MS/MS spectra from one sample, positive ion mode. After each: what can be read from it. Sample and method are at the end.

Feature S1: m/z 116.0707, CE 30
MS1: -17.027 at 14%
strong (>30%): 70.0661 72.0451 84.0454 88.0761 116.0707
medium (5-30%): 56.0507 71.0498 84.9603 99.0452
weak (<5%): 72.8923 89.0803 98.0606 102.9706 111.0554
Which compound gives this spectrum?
C5H10NO2+; most likely C5H9NO2 as [M+H]+. No structure assigned. (p = 0.77). Eluted at 0.9 min.
Peak assignments: 116.0707 precursor; 99.0452 C5H7O2+ loss of NH3; 88.0761 C4H10NO+ loss of CO; 84.0454 C4H6NO+ loss of CH4O; 72.0451 C3H6NO+ loss of C2H4O; 71.0498 C4H7O+ loss of CH3NO; 70.0661 C4H8N+ loss of CH2O2; 56.0507 C3H6N+ loss of C2H4O2

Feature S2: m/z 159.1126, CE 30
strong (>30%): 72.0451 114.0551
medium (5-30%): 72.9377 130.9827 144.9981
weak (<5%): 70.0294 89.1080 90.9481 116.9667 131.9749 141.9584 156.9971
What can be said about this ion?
[M+H]+ of C7H14N2O2; a weak lead is N,N-dimethylmorpholine-4-carboxamide, CN(C)C(=O)N1CCOCC1 or something close to it. (p = 0.51). Eluted at 0.9 min.
Structure candidates for C7H14N2O2 [M+H]+, most likely first: N,N-dimethylmorpholine-4-carboxamide, CN(C)C(=O)N1CCOCC1 0.40; none of these 0.60
Peak assignments: 114.0551 C5H8NO2+ loss of C2H7N; 72.0451 C3H6NO+ loss of C4H9NO

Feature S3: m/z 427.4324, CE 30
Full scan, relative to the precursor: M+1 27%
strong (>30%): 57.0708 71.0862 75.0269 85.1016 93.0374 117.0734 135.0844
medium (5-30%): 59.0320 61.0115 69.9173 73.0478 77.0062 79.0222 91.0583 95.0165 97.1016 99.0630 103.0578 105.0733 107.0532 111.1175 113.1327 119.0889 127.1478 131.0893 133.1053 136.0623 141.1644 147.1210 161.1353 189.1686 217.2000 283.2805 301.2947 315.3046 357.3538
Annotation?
Fragments with one fitting formula: 141.1644 C10H21+, 136.0623 C5H6N5+, 113.1327 C8H17+, 111.1175 C8H15+, 97.1016 C7H13+, 85.1016 C6H13+, 71.0862 C5H11+. Eluted at 0.9 min.

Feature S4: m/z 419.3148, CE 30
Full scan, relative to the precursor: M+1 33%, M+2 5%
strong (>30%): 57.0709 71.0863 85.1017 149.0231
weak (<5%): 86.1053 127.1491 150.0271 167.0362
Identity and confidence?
C26H43O4+; most likely C26H42O4 as [M+H]+. No structure assigned. This spectrum alone may not be enough to confirm it. (p = 0.71). Eluted at 0.9 min.
Peak assignments: 149.0231 C8H5O3+; 85.1017 C6H13+; 71.0863 C5H11+; 57.0709 C4H9+

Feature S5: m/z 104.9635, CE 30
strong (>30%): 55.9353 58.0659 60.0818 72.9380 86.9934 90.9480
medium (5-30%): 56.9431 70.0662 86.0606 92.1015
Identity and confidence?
Probably not a sample metabolite as such: iron adduct ion, FeCH5O2+. (p = 0.97). Eluted at 0.9 min.

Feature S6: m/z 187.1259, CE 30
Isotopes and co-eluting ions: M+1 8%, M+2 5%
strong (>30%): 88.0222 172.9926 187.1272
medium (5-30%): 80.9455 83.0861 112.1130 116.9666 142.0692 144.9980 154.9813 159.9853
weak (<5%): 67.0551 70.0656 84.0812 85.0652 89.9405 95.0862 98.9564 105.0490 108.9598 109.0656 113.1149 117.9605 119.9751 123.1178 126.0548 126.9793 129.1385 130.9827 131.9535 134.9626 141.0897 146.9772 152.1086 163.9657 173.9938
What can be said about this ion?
C9H19N2S+; most likely C9H18N2S as [M+H]+. No structure assigned. (p = 0.74). Eluted at 0.9 min.
Structure candidates for C9H18N2S [M+H]+, most likely first: 3-cyclohexyl-1,1-dimethylthiourea, CN(C)C(=S)NC1CCCCC1 0.35; none of these 0.65
Peak assignments: 187.1272 precursor; 142.0692 C7H12NS+ loss of C2H7N; 129.1385 C7H17N2+ loss of C2H2S; 112.1130 C7H14N+ loss of C2H5NS; 105.0490 C3H9N2S+ loss of C6H10; 88.0222 C3H6NS+ loss of C6H13N; 83.0861 C6H11+

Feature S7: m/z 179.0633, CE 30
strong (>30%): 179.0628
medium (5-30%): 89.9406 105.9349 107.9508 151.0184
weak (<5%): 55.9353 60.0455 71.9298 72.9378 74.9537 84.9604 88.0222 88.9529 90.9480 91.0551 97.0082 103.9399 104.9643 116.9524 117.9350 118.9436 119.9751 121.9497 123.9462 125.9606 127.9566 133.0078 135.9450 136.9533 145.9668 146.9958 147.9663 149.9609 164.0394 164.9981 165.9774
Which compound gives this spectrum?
Likely inorganic or metal-containing ion. This scan alone may not settle the call. (p = 0.78). Eluted at 0.9 min.

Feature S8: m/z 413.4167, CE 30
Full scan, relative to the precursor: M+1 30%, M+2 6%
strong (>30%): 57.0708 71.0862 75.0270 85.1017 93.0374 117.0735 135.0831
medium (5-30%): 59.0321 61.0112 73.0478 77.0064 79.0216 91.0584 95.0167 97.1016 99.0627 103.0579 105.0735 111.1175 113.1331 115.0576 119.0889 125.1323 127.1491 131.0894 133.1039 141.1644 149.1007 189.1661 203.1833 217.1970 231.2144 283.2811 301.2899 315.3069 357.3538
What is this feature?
Fragments with one fitting formula: 141.1644 C10H21+, 113.1331 C8H17+, 111.1175 C8H15+, 97.1016 C7H13+, 85.1017 C6H13+, 71.0862 C5H11+. Eluted at 0.9 min.

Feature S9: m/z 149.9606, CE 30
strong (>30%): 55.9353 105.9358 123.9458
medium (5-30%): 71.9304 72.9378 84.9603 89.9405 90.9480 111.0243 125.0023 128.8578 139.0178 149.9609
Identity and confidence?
Likely inorganic or metal-containing ion. (p = 0.80). Eluted at 1.0 min.

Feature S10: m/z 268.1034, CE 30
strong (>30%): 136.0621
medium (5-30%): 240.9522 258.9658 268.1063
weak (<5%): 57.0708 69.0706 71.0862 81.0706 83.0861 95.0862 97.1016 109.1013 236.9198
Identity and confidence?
[M+H]+ of C10H13N5O4; probably Adenosine, Nc1ncnc2c1ncn2C1OC(CO)C(O)C1O or a near isomer. Class: Purine nucleosides. (p = 0.79). Eluted at 1.0 min.
Structure candidates for C10H13N5O4 [M+H]+, most likely first: Adenosine, Nc1ncnc2c1ncn2C1OC(CO)C(O)C1O 0.39; none of these 0.61
Peak assignments: 268.1063 precursor; 136.0621 C5H6N5+; 95.0862 C7H11+

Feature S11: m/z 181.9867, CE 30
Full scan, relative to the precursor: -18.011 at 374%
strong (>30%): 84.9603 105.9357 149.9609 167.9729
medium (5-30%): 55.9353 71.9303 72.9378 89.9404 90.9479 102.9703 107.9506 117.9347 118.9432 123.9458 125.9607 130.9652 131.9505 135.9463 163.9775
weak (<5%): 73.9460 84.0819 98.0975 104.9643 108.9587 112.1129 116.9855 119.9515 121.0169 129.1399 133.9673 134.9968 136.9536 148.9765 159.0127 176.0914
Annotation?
Likely inorganic or metal-containing ion. (p = 0.80). Eluted at 1.0 min.

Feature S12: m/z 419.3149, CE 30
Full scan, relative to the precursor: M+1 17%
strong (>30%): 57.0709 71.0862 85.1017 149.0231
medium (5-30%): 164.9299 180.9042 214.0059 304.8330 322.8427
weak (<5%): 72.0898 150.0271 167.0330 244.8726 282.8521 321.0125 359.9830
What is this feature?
Fragments with one fitting formula: 85.1017 C6H13+, 71.0862 C5H11+. Eluted at 1.3 min.

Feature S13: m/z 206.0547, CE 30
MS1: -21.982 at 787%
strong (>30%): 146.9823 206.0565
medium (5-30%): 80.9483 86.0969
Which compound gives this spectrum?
Likely Phosphocholine, C[N+](C)(C)CCOP(=O)([O-])O (C5H14NO4P, [M+Na]+). Class: Organic phosphoric acids and derivatives. (p = 0.73). Eluted at 1.3 min.
Structure candidates for C5H14NO4P [M+Na]+, most likely first: Phosphocholine, C[N+](C)(C)CCOP(=O)([O-])O 0.73; none of these 0.27
Peak assignments: 206.0565 precursor; 146.9823 C2H5NaO4P+ loss of C3H9N; 86.0969 C5H12N+

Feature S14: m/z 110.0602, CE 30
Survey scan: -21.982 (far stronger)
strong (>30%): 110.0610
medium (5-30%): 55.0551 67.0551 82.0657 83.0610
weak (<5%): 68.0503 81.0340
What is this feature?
C6H8NO+; most likely C6H7NO as [M+H]+. No structure assigned. This scan alone may not settle the call. (p = 0.76). Eluted at 1.4 min.
Structure candidates for C6H7NO [M+H]+, most likely first: 3-Hydroxy-2-methylpyridine, Cc1ncccc1O 0.11; 5-ethenyl-1,3-dihydropyrrol-2-one, C=CC1=CCC(=O)N1 0.06; none of these 0.83
Peak assignments: 110.0610 precursor; 82.0657 C5H8N+ loss of CO; 81.0340 C5H5O+ loss of CH3N; 68.0503 C4H6N+ loss of C2H2O; 67.0551 C5H7+ loss of HNCO; 55.0551 C4H7+ loss of C2HNO

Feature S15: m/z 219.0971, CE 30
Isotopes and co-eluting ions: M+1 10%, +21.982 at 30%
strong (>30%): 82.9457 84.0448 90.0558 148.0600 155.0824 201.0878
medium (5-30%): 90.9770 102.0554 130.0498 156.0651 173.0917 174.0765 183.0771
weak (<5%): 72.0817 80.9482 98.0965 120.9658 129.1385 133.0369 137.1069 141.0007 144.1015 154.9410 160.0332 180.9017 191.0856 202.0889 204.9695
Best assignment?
[M+H]+ of C8H14N2O5; a weak lead is r-glutamyl alanine, CC(NC(=O)C(N)CCC(=O)O)C(=O)O or something close to it. Class: Carboxylic acids and derivatives. (p = 0.63). Eluted at 1.4 min.
Structure candidates for C8H14N2O5 [M+H]+, most likely first: r-glutamyl alanine, CC(NC(=O)C(N)CCC(=O)O)C(=O)O 0.63; Alanine glutamate, CC(N)C(=O)NC(CCC(=O)O)C(=O)O 0.04; none of these 0.33
Peak assignments: 201.0878 C8H13N2O4+ loss of H2O; 183.0771 C8H11N2O3+ loss of 2 H2O; 174.0765 C7H12NO4+ loss of CH3NO; 173.0917 C7H13N2O3+ loss of CH2O2; 156.0651 C7H10NO3+ loss of CH5NO2; 155.0824 C7H11N2O2+ loss of CH2O2 + H2O; 148.0600 C5H10NO4+ loss of C3H5NO; 130.0498 C5H8NO3+ loss of C3H7NO2; 102.0554 C4H8NO2+; 90.0558 C3H8NO2+; 84.0448 C4H6NO+; 72.0817 C4H10N+

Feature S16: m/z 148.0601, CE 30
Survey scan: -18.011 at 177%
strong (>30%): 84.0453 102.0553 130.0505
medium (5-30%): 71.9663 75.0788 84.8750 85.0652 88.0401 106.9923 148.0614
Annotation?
Likely glutamic acid, NC(CCC(=O)O)C(=O)O (C5H9NO4, [M+H]+). Class: Carboxylic acids and derivatives. (p = 0.78). Eluted at 1.4 min.
Structure candidates for C5H9NO4 [M+H]+, most likely first: glutamic acid, NC(CCC(=O)O)C(=O)O 0.78; none of these 0.22
Peak assignments: 148.0614 precursor; 130.0505 C5H8NO3+ loss of H2O; 102.0553 C4H8NO2+ loss of CH2O2; 88.0401 C3H6NO2+ loss of C2H4O2; 84.0453 C4H6NO+ loss of CH2O2 + H2O

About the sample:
Organism or sample type: Homo sapiens
Acquired on: Agilent 6545 QTOF
Extract: 80% methanol
Genotype: KDM2B knockdown (shKDM2B)
Material: breast cancer cells
Strain: MDA-MB-231
Run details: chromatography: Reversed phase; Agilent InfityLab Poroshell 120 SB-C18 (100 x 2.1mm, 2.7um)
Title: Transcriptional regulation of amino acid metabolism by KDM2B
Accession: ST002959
